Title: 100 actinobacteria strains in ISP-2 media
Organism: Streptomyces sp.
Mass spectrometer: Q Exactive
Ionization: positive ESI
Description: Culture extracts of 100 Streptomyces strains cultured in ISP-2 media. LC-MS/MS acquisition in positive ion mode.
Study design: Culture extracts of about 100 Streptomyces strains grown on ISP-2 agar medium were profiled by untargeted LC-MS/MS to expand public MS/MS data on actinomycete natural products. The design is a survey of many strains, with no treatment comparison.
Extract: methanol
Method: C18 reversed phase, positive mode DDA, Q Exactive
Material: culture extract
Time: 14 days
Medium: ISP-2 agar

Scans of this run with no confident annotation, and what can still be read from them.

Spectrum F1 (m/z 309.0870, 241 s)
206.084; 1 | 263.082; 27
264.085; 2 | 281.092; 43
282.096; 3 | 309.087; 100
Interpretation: Likely Flazin, O=C(O)c1cc2c([nH]c3ccccc32)c(-c2ccc(CO)o2)n1 (C17H12N2O4, [M+H]+).
Assigned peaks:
m/z 263.082 C16H11N2O2+ loss of CH2O2
m/z 281.092 C16H13N2O3+ loss of CO
m/z 309.087 C17H13N2O4+ (precursor)
Candidates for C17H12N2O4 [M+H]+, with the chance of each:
Flazin, O=C(O)c1cc2c([nH]c3ccccc32)c(-c2ccc(CO)o2)n1: 0.76
other: 0.24

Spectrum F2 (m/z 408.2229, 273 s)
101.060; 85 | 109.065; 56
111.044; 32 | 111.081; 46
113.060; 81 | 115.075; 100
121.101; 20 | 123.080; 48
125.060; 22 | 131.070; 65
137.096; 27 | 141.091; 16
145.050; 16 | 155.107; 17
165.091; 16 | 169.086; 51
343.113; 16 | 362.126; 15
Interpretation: C18H34NO9+; most likely C18H30O9 as [M+NH4]+. No structure assigned.
Assigned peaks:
m/z 101.060 C5H9O2+
m/z 109.065 C7H9O+
m/z 111.044 C6H7O2+
m/z 111.081 C7H11O+
m/z 113.060 C6H9O2+
m/z 115.075 C6H11O2+
m/z 121.101 C9H13+
m/z 123.080 C8H11O+
m/z 125.060 C7H9O2+
m/z 131.070 C6H11O3+
m/z 137.096 C9H13O+
m/z 141.091 C8H13O2+
m/z 145.050 C6H9O4+
m/z 155.107 C9H15O2+
m/z 165.091 C10H13O2+
m/z 169.086 C9H13O3+

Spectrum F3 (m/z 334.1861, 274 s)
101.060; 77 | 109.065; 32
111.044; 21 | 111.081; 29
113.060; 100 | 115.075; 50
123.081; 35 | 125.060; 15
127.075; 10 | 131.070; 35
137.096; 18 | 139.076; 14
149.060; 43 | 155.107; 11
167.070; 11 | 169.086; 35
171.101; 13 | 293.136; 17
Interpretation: C15H28NO7+; most likely C15H24O7 as [M+NH4]+. No structure assigned.
Assigned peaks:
m/z 101.060 C5H9O2+
m/z 109.065 C7H9O+
m/z 111.044 C6H7O2+
m/z 111.081 C7H11O+
m/z 113.060 C6H9O2+
m/z 115.075 C6H11O2+
m/z 123.081 C8H11O+
m/z 125.060 C7H9O2+
m/z 127.075 C7H11O2+
m/z 131.070 C6H11O3+
m/z 137.096 C9H13O+
m/z 139.076 C8H11O2+
m/z 149.060 C9H9O2+
m/z 155.107 C9H15O2+
m/z 167.070 C9H11O3+
m/z 169.086 C9H13O3+
m/z 171.101 C9H15O3+

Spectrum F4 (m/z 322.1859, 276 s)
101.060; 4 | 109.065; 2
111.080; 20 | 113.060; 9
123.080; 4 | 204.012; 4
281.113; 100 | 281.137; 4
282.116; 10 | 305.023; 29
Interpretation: Tentative composition C14H28NO7+. A better scan would help confirm this. Some main peaks are unassigned, so the spectrum may be mixed.

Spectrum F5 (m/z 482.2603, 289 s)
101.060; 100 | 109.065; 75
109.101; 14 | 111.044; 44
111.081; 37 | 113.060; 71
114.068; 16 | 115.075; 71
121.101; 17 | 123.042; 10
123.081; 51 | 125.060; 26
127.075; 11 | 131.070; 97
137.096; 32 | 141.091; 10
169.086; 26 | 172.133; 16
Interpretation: Ranked ion formulas (unconfirmed): C21H40NO11+ (score 0.83, explains 97%). Under C21H40NO11+: main product ions: 172.133 C9H18NO2+, 169.086 C9H13O3+, 141.091 C8H13O2+, 137.096 C9H13O+, 131.070 C6H11O3+, 127.075 C7H11O2+, 125.060 C7H9O2+, 123.081 C8H11O+, 121.101 C9H13+, 115.075 C6H11O2+, 113.060 C6H9O2+, 111.081 C7H11O+, 111.044 C6H7O2+, 109.101 C8H13+, 109.065 C7H9O+, 101.060 C5H9O2+.

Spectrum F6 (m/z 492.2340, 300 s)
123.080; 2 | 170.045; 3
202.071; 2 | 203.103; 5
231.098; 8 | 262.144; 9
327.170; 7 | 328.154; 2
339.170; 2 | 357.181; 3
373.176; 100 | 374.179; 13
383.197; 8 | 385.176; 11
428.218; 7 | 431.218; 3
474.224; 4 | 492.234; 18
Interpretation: C24H34N3O8+; most likely C24H33N3O8 as [M+H]+. No structure assigned.
Assigned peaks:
m/z 203.103 C8H15N2O4+
m/z 231.098 C9H15N2O5+
m/z 262.144 C15H20NO3+
m/z 327.170 C19H23N2O3+
m/z 373.176 C20H25N2O5+
m/z 383.197 C22H27N2O4+
m/z 385.176 C21H25N2O5+
m/z 428.218 C23H30N3O5+ loss of CH2O2 + H2O
m/z 492.234 C24H34N3O8+ (precursor)

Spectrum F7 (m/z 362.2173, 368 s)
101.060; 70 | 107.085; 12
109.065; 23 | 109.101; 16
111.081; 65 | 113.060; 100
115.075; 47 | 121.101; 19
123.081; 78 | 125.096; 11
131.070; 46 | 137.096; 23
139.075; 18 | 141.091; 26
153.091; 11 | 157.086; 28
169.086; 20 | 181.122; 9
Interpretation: C17H32NO7+; most likely C17H28O7 as [M+NH4]+. No structure assigned.
Assigned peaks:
m/z 101.060 C5H9O2+
m/z 107.085 C8H11+
m/z 109.065 C7H9O+
m/z 109.101 C8H13+
m/z 111.081 C7H11O+
m/z 113.060 C6H9O2+
m/z 115.075 C6H11O2+
m/z 121.101 C9H13+
m/z 123.081 C8H11O+
m/z 125.096 C8H13O+
m/z 131.070 C6H11O3+
m/z 137.096 C9H13O+
m/z 139.075 C8H11O2+
m/z 141.091 C8H13O2+
m/z 153.091 C9H13O2+
m/z 157.086 C8H13O3+
m/z 169.086 C9H13O3+
m/z 181.122 C11H17O2+

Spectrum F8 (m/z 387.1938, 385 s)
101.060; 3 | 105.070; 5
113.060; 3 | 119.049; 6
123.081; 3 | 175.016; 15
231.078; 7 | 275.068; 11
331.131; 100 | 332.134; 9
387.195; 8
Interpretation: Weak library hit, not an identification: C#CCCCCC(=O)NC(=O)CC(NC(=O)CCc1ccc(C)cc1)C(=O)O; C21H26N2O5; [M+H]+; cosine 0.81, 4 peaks. Ranked ion formulas (unconfirmed): C19H32O6P+ (score 0.09, explains 91%). Losses from the precursor: C4H8 to 331.131. Small ions: 105.070 C8H9+.

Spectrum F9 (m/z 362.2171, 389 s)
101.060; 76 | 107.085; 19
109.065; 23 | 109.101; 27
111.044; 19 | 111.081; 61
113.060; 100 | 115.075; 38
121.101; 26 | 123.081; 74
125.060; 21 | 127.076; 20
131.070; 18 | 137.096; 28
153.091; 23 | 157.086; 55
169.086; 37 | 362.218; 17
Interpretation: C17H32NO7+; most likely C17H28O7 as [M+NH4]+. No structure assigned.
Assigned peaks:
m/z 101.060 C5H9O2+
m/z 107.085 C8H11+
m/z 109.065 C7H9O+
m/z 109.101 C8H13+
m/z 111.044 C6H7O2+
m/z 111.081 C7H11O+
m/z 113.060 C6H9O2+
m/z 115.075 C6H11O2+
m/z 121.101 C9H13+
m/z 123.081 C8H11O+
m/z 125.060 C7H9O2+
m/z 127.076 C7H11O2+
m/z 131.070 C6H11O3+
m/z 137.096 C9H13O+
m/z 153.091 C9H13O2+
m/z 157.086 C8H13O3+
m/z 169.086 C9H13O3+
m/z 362.218 C17H32NO7+ (precursor)

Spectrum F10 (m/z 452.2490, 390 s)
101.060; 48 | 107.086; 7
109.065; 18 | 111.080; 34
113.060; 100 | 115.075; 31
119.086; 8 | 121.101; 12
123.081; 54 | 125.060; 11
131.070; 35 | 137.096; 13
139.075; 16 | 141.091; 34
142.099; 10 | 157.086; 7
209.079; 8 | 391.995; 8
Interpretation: Tentative composition C20H38NO10+.
Assigned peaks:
m/z 101.060 C5H9O2+
m/z 107.086 C8H11+
m/z 109.065 C7H9O+
m/z 111.080 C7H11O+
m/z 113.060 C6H9O2+
m/z 115.075 C6H11O2+
m/z 119.086 C9H11+
m/z 121.101 C9H13+
m/z 123.081 C8H11O+
m/z 125.060 C7H9O2+
m/z 131.070 C6H11O3+
m/z 137.096 C9H13O+
m/z 139.075 C8H11O2+
m/z 141.091 C8H13O2+
m/z 157.086 C8H13O3+

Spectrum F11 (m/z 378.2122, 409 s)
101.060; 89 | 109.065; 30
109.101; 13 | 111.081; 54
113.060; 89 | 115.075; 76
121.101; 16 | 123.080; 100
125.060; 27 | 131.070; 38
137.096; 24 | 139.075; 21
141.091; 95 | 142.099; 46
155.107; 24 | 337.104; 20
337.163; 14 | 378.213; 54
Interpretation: Tentative composition C17H32NO8+.
Assigned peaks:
m/z 101.060 C5H9O2+
m/z 109.065 C7H9O+
m/z 109.101 C8H13+
m/z 111.081 C7H11O+
m/z 113.060 C6H9O2+
m/z 115.075 C6H11O2+
m/z 121.101 C9H13+
m/z 123.080 C8H11O+
m/z 125.060 C7H9O2+
m/z 131.070 C6H11O3+
m/z 137.096 C9H13O+
m/z 139.075 C8H11O2+
m/z 141.091 C8H13O2+
m/z 155.107 C9H15O2+
m/z 378.213 C17H32NO8+ (precursor)

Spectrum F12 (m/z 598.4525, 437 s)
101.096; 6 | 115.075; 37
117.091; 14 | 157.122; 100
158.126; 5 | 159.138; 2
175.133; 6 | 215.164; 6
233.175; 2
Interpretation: C30H64NO10+; most likely C30H60O10 as [M+NH4]+. No structure assigned.
Assigned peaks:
m/z 101.096 C6H13O+
m/z 115.075 C6H11O2+
m/z 117.091 C6H13O2+
m/z 157.122 C9H17O2+
m/z 175.133 C9H19O3+
m/z 215.164 C12H23O3+
Candidates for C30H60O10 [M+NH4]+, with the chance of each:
C=CCOCC(C)OCC(C)OCC(C)OCC(C)OCC(C)OCC(C)OCC(C)OCC(C)OCC(C)O (in silico): 0.09
C=CCOC(C)COC(C)COC(C)COC(C)COC(C)COC(C)COC(C)COC(C)COC(C)CO (in silico): 0.06
other: 0.85

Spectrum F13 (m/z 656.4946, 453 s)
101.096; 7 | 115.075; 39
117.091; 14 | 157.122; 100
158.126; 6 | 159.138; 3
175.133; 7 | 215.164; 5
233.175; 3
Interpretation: C33H70NO11+; most likely C33H66O11 as [M+NH4]+. No structure assigned.
Assigned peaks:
m/z 101.096 C6H13O+
m/z 115.075 C6H11O2+
m/z 117.091 C6H13O2+
m/z 157.122 C9H17O2+
m/z 175.133 C9H19O3+
m/z 215.164 C12H23O3+
Candidates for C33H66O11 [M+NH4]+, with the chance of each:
C=CCOCC(C)OCC(C)OCC(C)OCC(C)OCC(C)OCC(C)OCC(C)OCC(C)OCC(C)OCC(C)O (in silico): 0.09
C=CCOC(C)COC(C)COC(C)COC(C)COC(C)COC(C)COC(C)COC(C)COC(C)COC(C)CO (in silico): 0.06
C=CCOCCCOCCCOCCCOCCCOCCCOCCCOCCCOCCCOCCCOCC(C)O: 0.05
CCC(C)(C)C(=O)OCC(C)OCC(C)OCC(C)OCC(C)OCC(C)OCC(C)OCC(C)OCC(C)OCC(C)O: 0.03
other: 0.77

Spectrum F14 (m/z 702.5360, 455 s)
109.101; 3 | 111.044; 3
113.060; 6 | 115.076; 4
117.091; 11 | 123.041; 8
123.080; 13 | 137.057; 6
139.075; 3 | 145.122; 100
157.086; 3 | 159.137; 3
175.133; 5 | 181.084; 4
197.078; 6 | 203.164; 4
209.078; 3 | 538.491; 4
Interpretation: Small ions: 145.122 C8H17O2+, 113.060 C6H9O2+.

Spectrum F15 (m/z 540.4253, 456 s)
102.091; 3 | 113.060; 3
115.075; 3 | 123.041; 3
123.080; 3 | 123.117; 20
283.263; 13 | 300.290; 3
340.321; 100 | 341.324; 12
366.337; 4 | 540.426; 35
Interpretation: C31H58NO6+; most likely C31H57NO6 as [M+H]+. No structure assigned.
Assigned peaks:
m/z 123.117 C9H15+
m/z 283.263 C18H35O2+
m/z 340.321 C21H42NO2+
m/z 366.337 C23H44NO2+
m/z 540.426 C31H58NO6+ (precursor)
Candidates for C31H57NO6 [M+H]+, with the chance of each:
CCCCCCCCCCCCCCCC(=O)OCCN1C(C)(C)CC(OC(=O)CCC(=O)O)CC1(C)C (in silico): 0.23
other: 0.77

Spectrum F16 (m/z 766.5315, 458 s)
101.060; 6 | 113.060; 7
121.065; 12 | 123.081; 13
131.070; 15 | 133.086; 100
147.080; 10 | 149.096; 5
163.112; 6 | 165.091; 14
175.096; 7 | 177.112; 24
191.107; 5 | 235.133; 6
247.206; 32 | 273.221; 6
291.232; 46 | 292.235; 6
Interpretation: [M+NH4]+ of C39H72O13; a weak lead is CCCCCCCCCc1ccc(OCCOCCOCCOCCOCCOCCOCCOCCOCCOCCOCCOCCO)cc1 or something close to it.
Assigned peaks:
m/z 101.060 C5H9O2+
m/z 113.060 C6H9O2+
m/z 121.065 C8H9O+
m/z 123.081 C8H11O+
m/z 131.070 C6H11O3+
m/z 133.086 C6H13O3+
m/z 147.080 C10H11O+
m/z 149.096 C10H13O+
m/z 163.112 C11H15O+
m/z 165.091 C10H13O2+
m/z 175.096 C8H15O4+
m/z 177.112 C8H17O4+
m/z 191.107 C12H15O2+
m/z 235.133 C14H19O3+
m/z 247.206 C17H27O+
m/z 273.221 C19H29O+
m/z 291.232 C19H31O2+
Candidates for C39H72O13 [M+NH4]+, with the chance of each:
CCCCCCCCCc1ccc(OCCOCCOCCOCCOCCOCCOCCOCCOCCOCCOCCOCCO)cc1: 0.36
CCC(C)CCC(CC)c1ccc(OCCOCCOCCOCCOCCOCCOCCOCCOCCOCCOCCOCCO)cc1: 0.04
CCCCCCC(C)(C)c1ccc(OCCOCCOCCOCCOCCOCCOCCOCCOCCOCCOCCOCCO)cc1: 0.03
other: 0.57

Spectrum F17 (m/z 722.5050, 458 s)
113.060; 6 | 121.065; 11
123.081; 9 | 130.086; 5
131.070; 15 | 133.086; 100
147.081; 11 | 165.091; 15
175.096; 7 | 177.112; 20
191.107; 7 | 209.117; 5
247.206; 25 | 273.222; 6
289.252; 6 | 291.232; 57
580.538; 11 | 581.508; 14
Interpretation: [M+NH4]+ of C37H68O12; a weak lead is CCCCCCCCCc1ccc(OCCOCCOCCOCCOCCOCCOCCOCCOCCOCCOCCO)cc1 or something close to it. Class: Phenol ethers.
Assigned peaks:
m/z 113.060 C6H9O2+
m/z 121.065 C8H9O+
m/z 123.081 C8H11O+
m/z 131.070 C6H11O3+
m/z 133.086 C6H13O3+
m/z 147.081 C10H11O+
m/z 165.091 C10H13O2+
m/z 175.096 C8H15O4+
m/z 177.112 C8H17O4+
m/z 191.107 C12H15O2+
m/z 209.117 C12H17O3+
m/z 247.206 C17H27O+
m/z 273.222 C19H29O+
m/z 289.252 C20H33O+
m/z 291.232 C19H31O2+
Candidates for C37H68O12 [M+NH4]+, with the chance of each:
CCCCCCCCCc1ccc(OCCOCCOCCOCCOCCOCCOCCOCCOCCOCCOCCO)cc1: 0.39
CCCCCCC(C)(C)c1ccc(OCCOCCOCCOCCOCCOCCOCCOCCOCCOCCOCCO)cc1: 0.05
CCC(C)CCC(CC)c1ccc(OCCOCCOCCOCCOCCOCCOCCOCCOCCOCCOCCO)cc1: 0.05
CCCCCC(C)(CC)c1ccc(OCCOCCOCCOCCOCCOCCOCCOCCOCCOCCOCCO)cc1: 0.04
other: 0.47

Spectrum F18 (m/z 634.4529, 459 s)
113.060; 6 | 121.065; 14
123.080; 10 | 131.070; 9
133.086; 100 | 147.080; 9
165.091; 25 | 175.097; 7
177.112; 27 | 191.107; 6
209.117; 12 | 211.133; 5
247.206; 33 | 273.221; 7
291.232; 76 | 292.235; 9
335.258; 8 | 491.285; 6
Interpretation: Tentatively Nonoxynol-9, CCCCCCCCCc1ccc(OCCOCCOCCOCCOCCOCCOCCOCCOCCO)cc1 (C33H60O10, [M+NH4]+).
Assigned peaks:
m/z 113.060 C6H9O2+
m/z 121.065 C8H9O+
m/z 123.080 C8H11O+
m/z 131.070 C6H11O3+
m/z 133.086 C6H13O3+
m/z 147.080 C10H11O+
m/z 165.091 C10H13O2+
m/z 175.097 C8H15O4+
m/z 177.112 C8H17O4+
m/z 191.107 C12H15O2+
m/z 209.117 C12H17O3+
m/z 211.133 C12H19O3+
m/z 247.206 C17H27O+
m/z 273.221 C19H29O+
m/z 291.232 C19H31O2+
m/z 335.258 C21H35O3+
m/z 491.285 C24H43O10+
Candidates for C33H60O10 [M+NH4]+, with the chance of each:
Nonoxynol-9, CCCCCCCCCc1ccc(OCCOCCOCCOCCOCCOCCOCCOCCOCCO)cc1: 0.52
CCC(C)CCC(CC)c1ccc(OCCOCCOCCOCCOCCOCCOCCOCCOCCO)cc1: 0.07
CCC(C)CC(C)(CC)c1ccc(OCCOCCOCCOCCOCCOCCOCCOCCOCCO)cc1: 0.06
CCCCCCC(C)(C)c1ccc(OCCOCCOCCOCCOCCOCCOCCOCCOCCO)cc1: 0.05
other: 0.30

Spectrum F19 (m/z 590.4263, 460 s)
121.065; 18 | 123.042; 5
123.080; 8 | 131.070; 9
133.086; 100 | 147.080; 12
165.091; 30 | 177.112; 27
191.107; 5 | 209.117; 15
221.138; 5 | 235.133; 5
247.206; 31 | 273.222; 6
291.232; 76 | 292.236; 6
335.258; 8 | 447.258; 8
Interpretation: [M+NH4]+ of C31H56O9; a weak lead is CCCCCCCCCc1ccc(OCCOCCOCCOCCOCCOCCOCCOCCO)cc1 or something close to it.
Assigned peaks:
m/z 121.065 C8H9O+
m/z 123.080 C8H11O+
m/z 131.070 C6H11O3+
m/z 147.080 C10H11O+
m/z 165.091 C10H13O2+
m/z 191.107 C12H15O2+
m/z 209.117 C12H17O3+
m/z 235.133 C14H19O3+
m/z 247.206 C17H27O+
m/z 273.222 C19H29O+
m/z 291.232 C19H31O2+
m/z 447.258 C22H39O9+
Candidates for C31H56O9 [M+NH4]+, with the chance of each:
CCCCCCCCCc1ccc(OCCOCCOCCOCCOCCOCCOCCOCCO)cc1: 0.32
CCCCCCC(C)(C)c1ccc(OCCOCCOCCOCCOCCOCCOCCOCCO)cc1: 0.06
CCC(C)CCC(CC)c1ccc(OCCOCCOCCOCCOCCOCCOCCOCCO)cc1: 0.04
CCCCC(CCCC)c1ccc(OCCOCCOCCOCCOCCOCCOCCOCCO)cc1: 0.04
CCCCCC(C)(CC)c1ccc(OCCOCCOCCOCCOCCOCCOCCOCCO)cc1: 0.03
other: 0.51

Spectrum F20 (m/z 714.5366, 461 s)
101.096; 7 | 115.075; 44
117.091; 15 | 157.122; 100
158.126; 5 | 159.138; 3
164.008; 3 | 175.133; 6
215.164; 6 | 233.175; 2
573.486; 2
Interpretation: Tentative composition C36H76NO12+.
Assigned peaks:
m/z 101.096 C6H13O+
m/z 115.075 C6H11O2+
m/z 117.091 C6H13O2+
m/z 157.122 C9H17O2+
m/z 175.133 C9H19O3+
m/z 215.164 C12H23O3+
Candidates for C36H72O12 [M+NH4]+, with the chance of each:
C=CCOCC(C)OCC(C)OCC(C)OCC(C)OCC(C)OCC(C)OCC(C)OCC(C)OCC(C)OCC(C)OCC(C)O (in silico): 0.09
C=CCOC(C)COC(C)COC(C)COC(C)COC(C)COC(C)COC(C)COC(C)COC(C)COC(C)COC(C)CO (in silico): 0.04
other: 0.87

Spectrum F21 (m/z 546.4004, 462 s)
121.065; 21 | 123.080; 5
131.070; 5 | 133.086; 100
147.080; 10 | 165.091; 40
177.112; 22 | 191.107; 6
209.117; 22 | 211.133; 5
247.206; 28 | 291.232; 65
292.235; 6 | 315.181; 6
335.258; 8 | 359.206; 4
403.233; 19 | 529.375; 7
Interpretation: [M+NH4]+ of C29H52O8; a weak lead is CCCCCCCCCc1ccc(OCCOCCOCCOCCOCCOCCOCCO)cc1 or something close to it.
Assigned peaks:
m/z 121.065 C8H9O+
m/z 123.080 C8H11O+
m/z 131.070 C6H11O3+
m/z 147.080 C10H11O+
m/z 165.091 C10H13O2+
m/z 191.107 C12H15O2+
m/z 209.117 C12H17O3+
m/z 211.133 C12H19O3+
m/z 247.206 C17H27O+
m/z 291.232 C19H31O2+
m/z 315.181 C16H27O6+
m/z 359.206 C18H31O7+
m/z 403.233 C20H35O8+
m/z 529.375 C29H53O8+ loss of NH3
Candidates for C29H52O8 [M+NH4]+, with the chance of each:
CCCCCCCCCc1ccc(OCCOCCOCCOCCOCCOCCOCCO)cc1: 0.21
CCCCCCC(C)(C)c1ccc(OCCOCCOCCOCCOCCOCCOCCO)cc1: 0.17
other: 0.62

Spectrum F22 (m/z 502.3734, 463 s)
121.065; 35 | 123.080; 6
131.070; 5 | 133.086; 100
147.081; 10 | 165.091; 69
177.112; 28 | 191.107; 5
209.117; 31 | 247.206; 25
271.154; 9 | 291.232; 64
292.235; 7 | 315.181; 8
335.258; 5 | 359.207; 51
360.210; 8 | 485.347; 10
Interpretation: [M+NH4]+ of C27H48O7; a weak lead is CCCCCCCCCc1ccc(OCCOCCOCCOCCOCCOCCO)cc1 or something close to it.
Assigned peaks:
m/z 121.065 C8H9O+
m/z 123.080 C8H11O+
m/z 131.070 C6H11O3+
m/z 147.081 C10H11O+
m/z 165.091 C10H13O2+
m/z 191.107 C12H15O2+
m/z 209.117 C12H17O3+
m/z 247.206 C17H27O+
m/z 271.154 C14H23O5+
m/z 315.181 C16H27O6+
m/z 359.207 C18H31O7+
m/z 485.347 C27H49O7+ loss of NH3
Candidates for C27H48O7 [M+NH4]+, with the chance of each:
CCCCCCCCCc1ccc(OCCOCCOCCOCCOCCOCCO)cc1: 0.37
CCCCCCC(C)(C)c1ccc(OCCOCCOCCOCCOCCOCCO)cc1: 0.29
CCC(C)CCC(CC)c1ccc(OCCOCCOCCOCCOCCOCCO)cc1: 0.04
other: 0.30

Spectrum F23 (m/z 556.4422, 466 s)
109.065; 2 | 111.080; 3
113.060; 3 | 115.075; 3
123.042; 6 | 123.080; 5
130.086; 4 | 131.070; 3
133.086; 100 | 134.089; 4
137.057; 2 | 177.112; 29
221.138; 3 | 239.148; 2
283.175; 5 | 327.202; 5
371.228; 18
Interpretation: [M+NH4]+ of C28H58O9; a weak lead is Octaethylene glycol monododecyl ether, CCCCCCCCCCCCOCCOCCOCCOCCOCCOCCOCCOCCO or something close to it. Class: Organooxygen compounds.
Assigned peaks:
m/z 123.080 C8H11O+
m/z 133.086 C6H13O3+
m/z 177.112 C8H17O4+
m/z 283.175 C12H27O7+
m/z 327.202 C14H31O8+
m/z 371.228 C16H35O9+
Candidates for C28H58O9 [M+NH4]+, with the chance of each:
Octaethylene glycol monododecyl ether, CCCCCCCCCCCCOCCOCCOCCOCCOCCOCCOCCOCCO: 0.67
other: 0.33

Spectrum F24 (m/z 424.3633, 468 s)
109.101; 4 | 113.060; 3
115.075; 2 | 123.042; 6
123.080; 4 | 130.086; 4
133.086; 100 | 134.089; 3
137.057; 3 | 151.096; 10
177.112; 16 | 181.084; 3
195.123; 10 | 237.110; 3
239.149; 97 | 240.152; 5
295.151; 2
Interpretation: [M+NH4]+ of C22H46O6; probably Laureth-5, CCCCCCCCCCCCOCCOCCOCCOCCOCCO or a near isomer. Class: Organooxygen compounds.
Assigned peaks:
m/z 151.096 C6H15O4+
m/z 195.123 C8H19O5+
m/z 239.149 C10H23O6+
Candidates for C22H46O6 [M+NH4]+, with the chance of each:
Laureth-5, CCCCCCCCCCCCOCCOCCOCCOCCOCCO: 0.44
CCCCCCCCCCC(C)OCCOCCOCCOCCOCCO: 0.17
CCCCCCCCCC(CC)OCCOCCOCCOCCOCCO: 0.04
CCCCCCCC(CCCC)OCCOCCOCCOCCOCCO: 0.03
other: 0.32

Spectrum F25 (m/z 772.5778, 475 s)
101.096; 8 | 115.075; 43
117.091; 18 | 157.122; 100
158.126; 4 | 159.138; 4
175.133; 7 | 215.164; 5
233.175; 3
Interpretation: Tentative composition C39H82NO13+.
Assigned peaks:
m/z 101.096 C6H13O+
m/z 115.075 C6H11O2+
m/z 117.091 C6H13O2+
m/z 157.122 C9H17O2+
m/z 159.138 C9H19O2+
m/z 175.133 C9H19O3+
m/z 215.164 C12H23O3+
Candidates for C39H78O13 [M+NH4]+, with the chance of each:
C=CCOCC(C)OCC(C)OCC(C)OCC(C)OCC(C)OCC(C)OCC(C)OCC(C)OCC(C)OCC(C)OCC(C)OCC(C)O (in silico): 0.09
C=CCOC(C)COC(C)COC(C)COC(C)COC(C)COC(C)COC(C)COC(C)COC(C)COC(C)COC(C)COC(C)CO (in silico): 0.04
other: 0.87
